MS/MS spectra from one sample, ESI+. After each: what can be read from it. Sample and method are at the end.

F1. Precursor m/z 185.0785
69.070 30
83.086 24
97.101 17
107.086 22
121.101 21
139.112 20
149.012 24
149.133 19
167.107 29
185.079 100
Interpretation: Ion formula probably C7H14NaO4+. Elutes at 359 s.

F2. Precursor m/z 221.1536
111.080 22 C7H11O+ loss of C7H10O
137.096 26 C9H13O+ loss of C5H8O
153.091 25 C9H13O2+ loss of C5H8
161.096 31 C11H13O+ loss of C3H8O
165.091 29 C10H13O2+ loss of C4H8
175.087 50
175.148 28 C13H19+ loss of CH2O2
193.159 50 C13H21O+ loss of CO
203.113 100
221.153 52 C14H21O2+ precursor
Interpretation: Ion C14H21O2+, likely [M+H]+ of C14H20O2; structure open. Confidence 0.77. Elutes at 359 s.
Ranked candidates for C14H20O2 [M+H]+: 2,6-Di-tert-butyl-1,4-benzoquinone, CC(C)(C)C1=CC(=O)C=C(C(C)(C)C)C1=O, p=0.06 | 3,5-Di-tert-butyl-o-benzoquinone, CC(C)(C)C1=CC(=O)C(=O)C(C(C)(C)C)=C1, p=0.06 | other, p=0.88

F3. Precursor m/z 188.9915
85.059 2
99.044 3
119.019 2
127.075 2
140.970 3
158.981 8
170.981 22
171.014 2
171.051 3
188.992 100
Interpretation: Losses from the precursor: H2O to 170.981, CH2O to 158.981. Elutes at 359 s.

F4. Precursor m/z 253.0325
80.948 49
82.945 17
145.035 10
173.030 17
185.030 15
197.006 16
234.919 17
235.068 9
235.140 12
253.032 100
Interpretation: Unassigned. Elutes at 359 s.

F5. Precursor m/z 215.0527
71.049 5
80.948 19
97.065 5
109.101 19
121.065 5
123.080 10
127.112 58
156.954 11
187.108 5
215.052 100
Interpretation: Ion formula probably C7H12NaO6+. Elutes at 360 s.

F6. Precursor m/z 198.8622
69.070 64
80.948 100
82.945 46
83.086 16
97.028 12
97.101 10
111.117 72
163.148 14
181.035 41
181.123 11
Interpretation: No confident match or formula. Elutes at 360 s.

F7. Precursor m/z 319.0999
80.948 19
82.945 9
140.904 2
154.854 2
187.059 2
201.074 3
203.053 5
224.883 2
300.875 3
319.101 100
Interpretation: Ion C11H20NaO9+, likely [M+Na]+ of C11H20O9; structure open. Elutes at 360 s.

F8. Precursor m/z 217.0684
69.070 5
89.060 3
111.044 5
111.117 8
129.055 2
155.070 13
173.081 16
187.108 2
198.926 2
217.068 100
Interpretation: Ion formula probably C7H14NaO6+. The call may need more than this one scan. Elutes at 361 s.

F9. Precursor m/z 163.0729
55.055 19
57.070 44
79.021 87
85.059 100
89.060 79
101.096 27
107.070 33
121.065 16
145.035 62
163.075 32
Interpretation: Ion C10H11O2+, likely [M+H]+ of C10H10O2; structure open. Elutes at 361 s.

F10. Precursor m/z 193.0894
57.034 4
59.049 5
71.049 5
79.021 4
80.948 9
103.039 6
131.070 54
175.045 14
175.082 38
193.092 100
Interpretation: Low-mass fragments fit 131.070 C6H11O3+, 103.039 C4H7O3+, 71.049 C4H7O+, 59.049 C3H7O+, 57.034 C3H5O+. Elutes at 361 s.

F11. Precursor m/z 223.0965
149.023 100 C8H5O3+ loss of C4H10O
155.019 6
161.044 7
164.921 84
173.030 16
177.055 36 C10H9O3+ loss of C2H6O
187.046 6
204.875 9
209.006 7
223.095 8 C12H15O4+ precursor
Interpretation: Likely Diethyl phthalate, CCOC(=O)c1ccccc1C(=O)OCC (C12H14O4, [M+H]+). Confidence 0.77. Elutes at 362 s.
Ranked candidates for C12H14O4 [M+H]+: Diethyl phthalate, CCOC(=O)c1ccccc1C(=O)OCC, p=0.77 | other, p=0.23

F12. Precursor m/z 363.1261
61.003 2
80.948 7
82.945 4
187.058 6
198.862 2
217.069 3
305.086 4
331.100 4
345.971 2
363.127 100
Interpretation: Ion C13H24NaO10+, likely [M+Na]+ of C13H24O10; structure open. Elutes at 362 s.

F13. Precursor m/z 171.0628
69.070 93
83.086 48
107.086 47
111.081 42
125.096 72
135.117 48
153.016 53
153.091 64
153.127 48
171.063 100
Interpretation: Ion C6H12NaO4+, likely [M+Na]+ of C6H12O4; structure open. Elutes at 362 s.

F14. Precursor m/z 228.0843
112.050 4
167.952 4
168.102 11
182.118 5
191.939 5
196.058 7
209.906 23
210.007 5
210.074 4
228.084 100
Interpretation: Losses from the precursor: H2O to 210.074, CH4O to 196.058. Low-mass fragments fit 112.050 C4H6N3O+. Elutes at 363 s.

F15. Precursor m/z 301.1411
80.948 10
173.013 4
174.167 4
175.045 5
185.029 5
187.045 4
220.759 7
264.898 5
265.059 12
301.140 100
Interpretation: The ion is C16H22NaO4+. Another ion of the same compound would help confirm this. Elutes at 363 s.

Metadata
Source given for the study: environmental samples
Study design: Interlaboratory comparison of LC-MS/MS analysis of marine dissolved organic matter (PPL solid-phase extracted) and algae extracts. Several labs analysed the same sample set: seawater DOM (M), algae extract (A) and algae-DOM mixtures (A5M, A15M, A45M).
Extract: PPL solid-phase extraction
Material: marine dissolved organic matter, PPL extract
Method: laboratory 24
Study: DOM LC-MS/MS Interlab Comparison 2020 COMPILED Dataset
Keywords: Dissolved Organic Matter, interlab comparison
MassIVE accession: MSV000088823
